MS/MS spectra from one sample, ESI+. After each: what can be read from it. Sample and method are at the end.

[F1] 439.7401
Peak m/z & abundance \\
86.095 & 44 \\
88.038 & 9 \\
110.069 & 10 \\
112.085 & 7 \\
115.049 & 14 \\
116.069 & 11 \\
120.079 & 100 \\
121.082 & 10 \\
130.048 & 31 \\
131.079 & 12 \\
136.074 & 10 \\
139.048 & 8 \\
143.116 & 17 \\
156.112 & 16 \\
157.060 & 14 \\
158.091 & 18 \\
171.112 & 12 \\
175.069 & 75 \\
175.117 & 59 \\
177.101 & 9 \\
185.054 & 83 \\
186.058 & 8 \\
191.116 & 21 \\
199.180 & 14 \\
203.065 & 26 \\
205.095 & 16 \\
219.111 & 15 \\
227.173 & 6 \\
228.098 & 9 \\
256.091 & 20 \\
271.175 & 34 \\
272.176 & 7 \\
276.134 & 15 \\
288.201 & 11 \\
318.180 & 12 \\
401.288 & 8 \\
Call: Low-mass fragments fit 131.079 C5H11N2O2+, 116.069 C5H10NO2+, 88.038 C3H6NO2+, 86.095 C5H12N+. Commonly read as 86.095 (leucine or isoleucine immonium), though other structures fit. tR 211 s.

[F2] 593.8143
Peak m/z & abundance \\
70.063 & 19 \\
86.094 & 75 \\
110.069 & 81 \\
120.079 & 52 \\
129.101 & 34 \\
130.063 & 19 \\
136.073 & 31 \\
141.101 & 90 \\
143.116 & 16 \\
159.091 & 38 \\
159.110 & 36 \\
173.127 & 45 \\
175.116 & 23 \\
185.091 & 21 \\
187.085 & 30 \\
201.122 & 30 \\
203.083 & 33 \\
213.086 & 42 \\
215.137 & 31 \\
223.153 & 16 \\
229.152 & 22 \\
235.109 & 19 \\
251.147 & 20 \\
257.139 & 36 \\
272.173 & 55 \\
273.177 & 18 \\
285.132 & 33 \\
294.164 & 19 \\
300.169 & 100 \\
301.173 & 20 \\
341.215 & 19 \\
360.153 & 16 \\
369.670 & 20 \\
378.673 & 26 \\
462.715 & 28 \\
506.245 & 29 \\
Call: Low-mass fragments fit 86.094 C5H12N+, 70.063 C4H8N+. Commonly read as 86.094 (leucine or isoleucine immonium), 70.063 (proline immonium), though other structures fit. tR 210 s.

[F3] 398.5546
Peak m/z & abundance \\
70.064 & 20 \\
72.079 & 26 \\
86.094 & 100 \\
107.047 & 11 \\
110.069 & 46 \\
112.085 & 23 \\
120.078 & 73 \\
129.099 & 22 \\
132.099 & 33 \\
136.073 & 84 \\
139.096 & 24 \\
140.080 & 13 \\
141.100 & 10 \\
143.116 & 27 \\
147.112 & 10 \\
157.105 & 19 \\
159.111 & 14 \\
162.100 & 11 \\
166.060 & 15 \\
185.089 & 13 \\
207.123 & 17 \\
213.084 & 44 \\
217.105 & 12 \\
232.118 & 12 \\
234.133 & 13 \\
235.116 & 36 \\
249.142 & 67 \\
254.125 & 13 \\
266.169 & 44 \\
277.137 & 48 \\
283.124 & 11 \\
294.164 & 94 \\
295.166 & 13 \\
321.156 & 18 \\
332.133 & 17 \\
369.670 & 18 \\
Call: Low-mass fragments fit 86.094 C5H12N+, 72.079 C4H10N+, 70.064 C4H8N+. Commonly read as 86.094 (leucine or isoleucine immonium), 70.064 (proline immonium), though other structures fit. tR 209 s.

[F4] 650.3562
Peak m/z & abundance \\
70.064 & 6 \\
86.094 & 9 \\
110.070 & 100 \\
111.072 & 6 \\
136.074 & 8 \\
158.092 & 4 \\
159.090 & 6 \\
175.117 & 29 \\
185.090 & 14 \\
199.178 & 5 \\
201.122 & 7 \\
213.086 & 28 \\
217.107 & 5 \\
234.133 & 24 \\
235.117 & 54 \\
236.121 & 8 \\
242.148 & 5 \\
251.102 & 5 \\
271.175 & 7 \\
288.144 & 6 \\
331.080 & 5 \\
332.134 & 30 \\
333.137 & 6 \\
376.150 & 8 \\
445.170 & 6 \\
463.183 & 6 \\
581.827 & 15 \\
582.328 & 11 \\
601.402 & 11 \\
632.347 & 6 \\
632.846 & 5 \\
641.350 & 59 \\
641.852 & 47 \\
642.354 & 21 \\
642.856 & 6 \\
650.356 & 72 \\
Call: Low-mass fragments fit 86.094 C5H12N+, 70.064 C4H8N+. tR 216 s.

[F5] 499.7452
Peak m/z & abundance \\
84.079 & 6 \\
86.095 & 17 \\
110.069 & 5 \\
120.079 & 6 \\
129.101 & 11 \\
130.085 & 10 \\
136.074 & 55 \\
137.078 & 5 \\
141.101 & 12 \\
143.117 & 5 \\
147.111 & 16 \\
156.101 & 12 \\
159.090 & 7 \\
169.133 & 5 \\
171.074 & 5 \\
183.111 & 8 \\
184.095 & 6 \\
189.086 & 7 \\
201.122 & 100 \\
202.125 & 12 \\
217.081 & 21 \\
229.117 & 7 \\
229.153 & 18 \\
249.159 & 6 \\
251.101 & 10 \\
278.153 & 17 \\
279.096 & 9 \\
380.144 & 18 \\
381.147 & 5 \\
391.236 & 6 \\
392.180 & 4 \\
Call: Low-mass fragments fit 86.095 C5H12N+, 84.079 C5H10N+. Commonly read as 86.095 (leucine or isoleucine immonium), though other structures fit. tR 215 s.

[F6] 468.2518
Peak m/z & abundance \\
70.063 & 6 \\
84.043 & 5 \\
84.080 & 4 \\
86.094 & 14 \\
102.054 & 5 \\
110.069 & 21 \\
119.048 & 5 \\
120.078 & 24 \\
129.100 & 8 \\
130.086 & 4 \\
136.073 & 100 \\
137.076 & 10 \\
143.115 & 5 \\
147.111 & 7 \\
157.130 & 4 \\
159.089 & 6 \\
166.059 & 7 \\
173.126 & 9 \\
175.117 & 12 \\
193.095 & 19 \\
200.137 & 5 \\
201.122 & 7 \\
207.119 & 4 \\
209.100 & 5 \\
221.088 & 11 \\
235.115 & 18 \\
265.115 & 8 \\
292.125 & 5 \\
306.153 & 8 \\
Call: Low-mass fragments fit 86.094 C5H12N+, 70.063 C4H8N+. tR 208 s.

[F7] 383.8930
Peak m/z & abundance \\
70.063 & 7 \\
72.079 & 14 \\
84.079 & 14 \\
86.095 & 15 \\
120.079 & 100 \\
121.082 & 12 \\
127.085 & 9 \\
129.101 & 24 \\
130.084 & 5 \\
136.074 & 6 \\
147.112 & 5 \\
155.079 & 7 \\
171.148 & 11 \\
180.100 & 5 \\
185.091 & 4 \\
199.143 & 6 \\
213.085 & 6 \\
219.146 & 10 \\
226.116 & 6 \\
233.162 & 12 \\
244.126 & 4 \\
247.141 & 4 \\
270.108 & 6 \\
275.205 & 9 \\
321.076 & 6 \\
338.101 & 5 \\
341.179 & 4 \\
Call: Low-mass fragments fit 86.095 C5H12N+, 84.079 C5H10N+, 72.079 C4H10N+, 70.063 C4H8N+. tR 210 s.

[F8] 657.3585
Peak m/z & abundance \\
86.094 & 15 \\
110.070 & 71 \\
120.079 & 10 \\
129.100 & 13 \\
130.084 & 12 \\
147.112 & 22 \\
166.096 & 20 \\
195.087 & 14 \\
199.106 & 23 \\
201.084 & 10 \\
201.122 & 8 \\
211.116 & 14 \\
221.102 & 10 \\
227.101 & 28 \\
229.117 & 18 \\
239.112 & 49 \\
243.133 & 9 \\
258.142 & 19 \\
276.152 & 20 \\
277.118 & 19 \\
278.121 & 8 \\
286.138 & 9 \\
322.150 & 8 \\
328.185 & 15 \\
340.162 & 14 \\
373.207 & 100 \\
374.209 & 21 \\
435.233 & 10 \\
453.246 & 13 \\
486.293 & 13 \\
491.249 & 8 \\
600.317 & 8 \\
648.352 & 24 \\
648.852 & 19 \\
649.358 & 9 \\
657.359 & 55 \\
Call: Low-mass fragments fit 86.094 C5H12N+. tR 209 s.

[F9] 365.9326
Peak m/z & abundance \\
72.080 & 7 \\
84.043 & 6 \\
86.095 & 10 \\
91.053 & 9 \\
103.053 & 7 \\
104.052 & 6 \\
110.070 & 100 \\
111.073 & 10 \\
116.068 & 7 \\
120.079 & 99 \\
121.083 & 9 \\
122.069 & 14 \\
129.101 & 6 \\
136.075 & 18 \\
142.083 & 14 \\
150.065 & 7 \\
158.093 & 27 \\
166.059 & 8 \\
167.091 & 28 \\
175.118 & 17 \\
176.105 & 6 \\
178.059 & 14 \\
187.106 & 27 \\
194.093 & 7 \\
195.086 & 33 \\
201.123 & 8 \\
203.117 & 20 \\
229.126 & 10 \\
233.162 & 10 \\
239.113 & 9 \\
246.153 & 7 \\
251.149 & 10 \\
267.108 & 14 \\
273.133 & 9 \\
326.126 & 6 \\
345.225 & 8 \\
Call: Low-mass fragments fit 116.068 C5H10NO2+, 86.095 C5H12N+, 72.080 C4H10N+. tR 212 s.

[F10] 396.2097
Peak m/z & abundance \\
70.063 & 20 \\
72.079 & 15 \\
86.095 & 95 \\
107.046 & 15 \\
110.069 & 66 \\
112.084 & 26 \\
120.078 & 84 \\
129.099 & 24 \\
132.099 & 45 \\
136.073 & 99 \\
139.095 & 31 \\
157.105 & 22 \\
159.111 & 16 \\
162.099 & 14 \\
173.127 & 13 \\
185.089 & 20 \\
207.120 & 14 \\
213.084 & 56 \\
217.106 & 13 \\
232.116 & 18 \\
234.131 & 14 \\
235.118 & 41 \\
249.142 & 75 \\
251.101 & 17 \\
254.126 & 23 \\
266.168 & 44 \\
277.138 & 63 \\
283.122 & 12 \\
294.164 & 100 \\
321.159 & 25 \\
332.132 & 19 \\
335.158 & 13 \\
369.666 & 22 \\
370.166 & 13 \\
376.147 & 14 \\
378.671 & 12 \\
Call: Fragment formulas: 249.142 C10H21N2O5+, 213.084 C9H13N2O4+, 110.069 C5H8N3+, 86.095 C5H12N+. Ion formula probably C19H30N3O6+. Confidence 0.67. tR 208 s.

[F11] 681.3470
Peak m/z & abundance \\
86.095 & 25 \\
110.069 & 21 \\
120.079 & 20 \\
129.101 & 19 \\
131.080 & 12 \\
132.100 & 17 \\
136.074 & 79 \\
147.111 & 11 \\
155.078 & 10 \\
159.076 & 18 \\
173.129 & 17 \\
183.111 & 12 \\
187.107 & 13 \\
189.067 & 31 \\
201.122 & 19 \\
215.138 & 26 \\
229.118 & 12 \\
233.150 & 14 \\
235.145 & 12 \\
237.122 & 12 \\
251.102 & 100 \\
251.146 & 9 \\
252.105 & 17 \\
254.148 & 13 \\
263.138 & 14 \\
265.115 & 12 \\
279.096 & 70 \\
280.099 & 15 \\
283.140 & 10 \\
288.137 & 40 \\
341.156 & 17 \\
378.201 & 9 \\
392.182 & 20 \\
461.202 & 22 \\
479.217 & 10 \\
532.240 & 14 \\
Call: Low-mass fragments fit 86.095 C5H12N+. Commonly read as 86.095 (leucine or isoleucine immonium), though other structures fit. tR 212 s.

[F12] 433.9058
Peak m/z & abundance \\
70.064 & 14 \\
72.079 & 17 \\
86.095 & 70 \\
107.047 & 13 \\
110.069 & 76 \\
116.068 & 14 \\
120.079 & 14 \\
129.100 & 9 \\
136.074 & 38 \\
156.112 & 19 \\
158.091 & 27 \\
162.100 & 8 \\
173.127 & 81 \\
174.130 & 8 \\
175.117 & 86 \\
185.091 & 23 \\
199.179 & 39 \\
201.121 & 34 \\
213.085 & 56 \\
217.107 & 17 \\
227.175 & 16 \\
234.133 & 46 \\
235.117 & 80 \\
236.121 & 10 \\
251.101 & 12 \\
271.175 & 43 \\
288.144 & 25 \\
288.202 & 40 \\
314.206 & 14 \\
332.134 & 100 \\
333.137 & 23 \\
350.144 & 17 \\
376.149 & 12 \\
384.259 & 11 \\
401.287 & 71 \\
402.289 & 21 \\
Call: Low-mass fragments fit 116.068 C5H10NO2+, 86.095 C5H12N+, 72.079 C4H10N+, 70.064 C4H8N+. Commonly read as 86.095 (leucine or isoleucine immonium), though other structures fit. tR 216 s.

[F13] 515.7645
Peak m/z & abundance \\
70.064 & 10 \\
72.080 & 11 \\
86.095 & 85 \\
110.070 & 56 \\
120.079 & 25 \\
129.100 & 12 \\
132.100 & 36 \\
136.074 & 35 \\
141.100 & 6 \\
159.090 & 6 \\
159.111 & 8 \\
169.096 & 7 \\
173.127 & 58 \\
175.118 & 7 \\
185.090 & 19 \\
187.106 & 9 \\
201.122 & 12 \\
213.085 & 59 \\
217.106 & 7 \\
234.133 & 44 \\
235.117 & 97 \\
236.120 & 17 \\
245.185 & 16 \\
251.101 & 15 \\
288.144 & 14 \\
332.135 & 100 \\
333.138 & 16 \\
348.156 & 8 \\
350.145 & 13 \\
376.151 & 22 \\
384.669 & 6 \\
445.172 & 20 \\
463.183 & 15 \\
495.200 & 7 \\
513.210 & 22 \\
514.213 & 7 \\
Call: Low-mass fragments fit 86.095 C5H12N+, 72.080 C4H10N+, 70.064 C4H8N+. Commonly read as 86.095 (leucine or isoleucine immonium), though other structures fit. tR 212 s.

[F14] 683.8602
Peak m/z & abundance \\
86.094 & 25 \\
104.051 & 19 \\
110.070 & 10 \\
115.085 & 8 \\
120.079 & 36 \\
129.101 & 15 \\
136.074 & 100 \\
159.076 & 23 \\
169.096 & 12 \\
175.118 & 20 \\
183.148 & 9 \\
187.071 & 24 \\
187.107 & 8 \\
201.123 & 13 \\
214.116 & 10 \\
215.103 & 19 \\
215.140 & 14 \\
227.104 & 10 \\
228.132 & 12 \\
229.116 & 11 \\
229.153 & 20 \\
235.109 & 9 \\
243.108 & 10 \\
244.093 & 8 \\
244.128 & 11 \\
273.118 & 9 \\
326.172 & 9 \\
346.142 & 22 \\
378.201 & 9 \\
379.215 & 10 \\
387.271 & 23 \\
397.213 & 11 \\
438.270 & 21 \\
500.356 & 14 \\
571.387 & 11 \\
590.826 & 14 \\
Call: Low-mass fragments fit 115.085 C5H11N2O+, 86.094 C5H12N+. Commonly read as 86.094 (leucine or isoleucine immonium), though other structures fit. tR 215 s.

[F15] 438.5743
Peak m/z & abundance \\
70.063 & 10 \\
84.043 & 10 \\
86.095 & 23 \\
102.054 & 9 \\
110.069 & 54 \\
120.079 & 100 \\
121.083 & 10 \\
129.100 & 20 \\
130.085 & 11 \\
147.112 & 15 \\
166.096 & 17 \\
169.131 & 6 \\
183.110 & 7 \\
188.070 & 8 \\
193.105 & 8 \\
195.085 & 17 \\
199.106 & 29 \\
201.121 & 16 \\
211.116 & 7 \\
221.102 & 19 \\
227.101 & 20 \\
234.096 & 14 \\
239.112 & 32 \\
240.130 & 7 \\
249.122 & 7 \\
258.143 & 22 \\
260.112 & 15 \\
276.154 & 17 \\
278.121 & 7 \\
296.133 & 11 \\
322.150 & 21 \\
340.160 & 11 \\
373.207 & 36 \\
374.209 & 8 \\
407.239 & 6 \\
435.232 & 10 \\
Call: Low-mass fragments fit 102.054 C4H8NO2+, 86.095 C5H12N+, 70.063 C4H8N+. Commonly read as 86.095 (leucine or isoleucine immonium), though other structures fit. tR 209 s.

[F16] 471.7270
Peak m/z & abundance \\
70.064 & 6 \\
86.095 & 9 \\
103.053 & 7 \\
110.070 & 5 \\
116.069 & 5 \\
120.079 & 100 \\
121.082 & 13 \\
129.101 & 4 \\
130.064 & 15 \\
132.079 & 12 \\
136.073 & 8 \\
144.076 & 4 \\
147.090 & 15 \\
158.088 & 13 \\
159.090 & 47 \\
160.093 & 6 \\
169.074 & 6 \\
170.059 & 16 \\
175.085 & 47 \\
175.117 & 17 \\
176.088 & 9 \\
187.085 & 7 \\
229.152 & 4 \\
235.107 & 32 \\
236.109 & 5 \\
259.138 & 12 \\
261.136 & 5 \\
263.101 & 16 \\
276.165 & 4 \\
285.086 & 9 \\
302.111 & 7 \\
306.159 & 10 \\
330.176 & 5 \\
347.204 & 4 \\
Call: Low-mass fragments fit 116.069 C5H10NO2+, 86.095 C5H12N+, 70.064 C4H8N+. tR 214 s.

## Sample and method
Species: Mus musculus
Instrument: maXis
Sample: method: C18 reverse phase, positive ESI, Bruker maXis Impact; sex: female; material: feces; time: day 15; health: unhealthy (Salmonella infected); extract: 50% methanol; treatment: Salmonella infection
Title: SEED - Mouse Fecal Samples
Keywords: mouse, fecal, CMI, SEED
